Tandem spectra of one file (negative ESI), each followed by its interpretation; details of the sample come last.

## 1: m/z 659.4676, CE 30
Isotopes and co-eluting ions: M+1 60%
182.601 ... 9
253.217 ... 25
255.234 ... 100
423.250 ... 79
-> Composition C36H68O8P-; not identified further. tR 9.3 min.

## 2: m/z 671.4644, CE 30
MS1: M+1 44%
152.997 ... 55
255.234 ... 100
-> Composition C37H68O8P-; not identified further. This scan alone may not settle the call. tR 9.3 min.

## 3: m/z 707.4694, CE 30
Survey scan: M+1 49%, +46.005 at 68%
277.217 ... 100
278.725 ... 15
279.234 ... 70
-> Likely formula C40H69O8P ([M-H]-, ion C40H68O8P-). Class: Glycerophospholipids. This scan alone may not settle the call. Estimated probability 0.93. tR 9.3 min.
Structure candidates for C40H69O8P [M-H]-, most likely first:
14% CCCCCC=CCC=CCC=CCCCCC(=O)OCC(COP(=O)(O)OC)OC(=O)CCCCCCCC=CCC=CCCCCC (in silico)
86% other
Assigned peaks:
277.217 C18H29O2-

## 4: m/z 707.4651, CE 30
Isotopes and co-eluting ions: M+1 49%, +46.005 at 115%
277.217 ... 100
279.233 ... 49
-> Likely formula C40H69O8P ([M-H]-, ion C40H68O8P-). Estimated probability 0.98. tR 9.3 min.
Structure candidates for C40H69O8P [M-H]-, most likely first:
16% CCCCCC=CCC=CCC=CCCCCC(=O)OCC(COP(=O)(O)OC)OC(=O)CCCCCCCC=CCC=CCCCCC (in silico)
84% other
Assigned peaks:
279.233 C18H31O2-
277.217 C18H29O2-

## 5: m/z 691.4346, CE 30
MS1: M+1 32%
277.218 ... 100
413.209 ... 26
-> Composition C39H64O8P-; not identified further. Class: Glycerophospholipids. Estimated probability 0.94. tR 9.4 min.
Assigned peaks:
413.209 C21H34O6P-
277.218 C18H29O2-

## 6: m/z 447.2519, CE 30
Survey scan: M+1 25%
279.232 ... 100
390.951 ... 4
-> [M-H]- of C22H41O7P; a weak lead is CCCCCC=CCC=CCCCCCCCC(=O)OCC(O)COP(=O)(O)OC or something close to it. This scan alone may not settle the call. Estimated probability 0.51. tR 9.4 min.
Structure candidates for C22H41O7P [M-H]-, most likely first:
51% CCCCCC=CCC=CCCCCCCCC(=O)OCC(O)COP(=O)(O)OC
5% CCCCCC=CCC=CCCCCCCCC(=O)OC(CO)COP(=O)(O)OC (in silico)
44% other
Assigned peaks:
279.232 C18H31O2-

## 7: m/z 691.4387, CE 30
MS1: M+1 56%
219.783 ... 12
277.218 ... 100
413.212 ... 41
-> Composition C39H64O8P-; not identified further. Estimated probability 0.94. tR 9.4 min.
Assigned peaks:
277.218 C18H29O2-

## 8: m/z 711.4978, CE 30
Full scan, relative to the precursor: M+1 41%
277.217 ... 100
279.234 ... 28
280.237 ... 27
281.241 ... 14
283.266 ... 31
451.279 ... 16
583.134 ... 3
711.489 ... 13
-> Likely formula C40H73O8P ([M-H]-, ion C40H72O8P-). Estimated probability 0.94. tR 9.4 min.
Structure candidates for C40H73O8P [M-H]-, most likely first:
30% CCC=CCC=CCC=CCCCCCCCC(=O)OC(COC(=O)CCCCCCCCCCCCCCCCC)COP(=O)(O)OC
70% other
Assigned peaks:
711.489 C40H72O8P- precursor
279.234 C18H31O2-
277.217 C18H29O2-

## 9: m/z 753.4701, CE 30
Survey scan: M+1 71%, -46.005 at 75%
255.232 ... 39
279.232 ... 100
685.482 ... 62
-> Best ion formula, uncertain: C39H71NaO10P-. Another ion of the same compound would help confirm this. Estimated probability 0.64. tR 9.4 min.
Assigned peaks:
685.482 C38H70O8P- (loss of CHNaO2)
279.232 C18H31O2-
255.232 C16H31O2-

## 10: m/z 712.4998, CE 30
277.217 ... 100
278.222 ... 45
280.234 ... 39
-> [M-H]- of C40H73O8P; a weak lead is CCC=CCC=CCC=CCCCCCCCCCC(=O)OC(COC(=O)CCCCCCCCCCCCCCC)COP(=O)(O)OC or something close to it. What was isolated is the M+1 isotope of that ion. Estimated probability 0.52. tR 9.4 min.

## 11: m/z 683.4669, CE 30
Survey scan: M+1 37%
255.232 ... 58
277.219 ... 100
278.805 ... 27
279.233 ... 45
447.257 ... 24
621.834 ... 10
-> Best ion formula, uncertain: C38H68O8P-. This scan alone may not settle the call. tR 9.4 min.

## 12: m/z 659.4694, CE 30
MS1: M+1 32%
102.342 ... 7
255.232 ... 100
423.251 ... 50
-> [M-H]- of C36H69O8P; a weak lead is CCCCCCC=CCCCCCCCC(=O)OC(COC(=O)CCCCCCCCCCCCCCC)COP(=O)(O)OC or something close to it. Estimated probability 0.54. tR 9.5 min.
Structure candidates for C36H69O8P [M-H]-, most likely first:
54% CCCCCCC=CCCCCCCCC(=O)OC(COC(=O)CCCCCCCCCCCCCCC)COP(=O)(O)OC
46% other
Assigned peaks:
423.251 C20H40O7P-
255.232 C16H31O2-

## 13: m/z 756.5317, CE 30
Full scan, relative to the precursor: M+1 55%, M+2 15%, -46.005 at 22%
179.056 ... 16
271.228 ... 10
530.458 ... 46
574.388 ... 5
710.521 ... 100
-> Best ion formula, uncertain: C41H74NO11-. Estimated probability 0.79. tR 9.5 min.
Assigned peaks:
710.521 C40H72NO9- (loss of CH2O2)
530.458 C34H60NO3-
271.228 C16H31O3-
179.056 C6H11O6-

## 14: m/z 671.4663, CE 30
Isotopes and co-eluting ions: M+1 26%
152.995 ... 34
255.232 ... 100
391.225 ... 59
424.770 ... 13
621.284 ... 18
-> Likely formula C37H69O8P ([M-H]-, ion C37H68O8P-). Estimated probability 0.98. tR 9.5 min.
Assigned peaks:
391.225 C19H36O6P-
255.232 C16H31O2-
152.995 C3H6O5P-

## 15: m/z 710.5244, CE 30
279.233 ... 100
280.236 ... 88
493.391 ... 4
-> A weak lead: HexCer 34:3;O3, C40H73NO9, [M-H]-. Another ion of the same compound would help confirm this. Estimated probability 0.63. The spectrum may be mixed. tR 9.5 min.
Assigned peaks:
279.233 C18H31O2-

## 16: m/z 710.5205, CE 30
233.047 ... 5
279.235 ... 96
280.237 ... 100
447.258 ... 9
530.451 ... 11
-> Best ion formula, uncertain: C40H72NO9-. Another ion of the same compound would help confirm this. The spectrum may be mixed. tR 9.5 min.

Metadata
Source: Ipomoea batatas
Instrument: Shimadzu LCMS-9030
Sample metadata: strain: Atacama; material: leaves; method: reversed-phase C18, negative mode, Shimadzu LCMS-9030 qTOF; extract: 80% methanol; chromatography: Reversed phase; Shim pack Velox C18 (100 x 2.1 mm, 2.7 um); sample source: leaves Biological Replication
Study: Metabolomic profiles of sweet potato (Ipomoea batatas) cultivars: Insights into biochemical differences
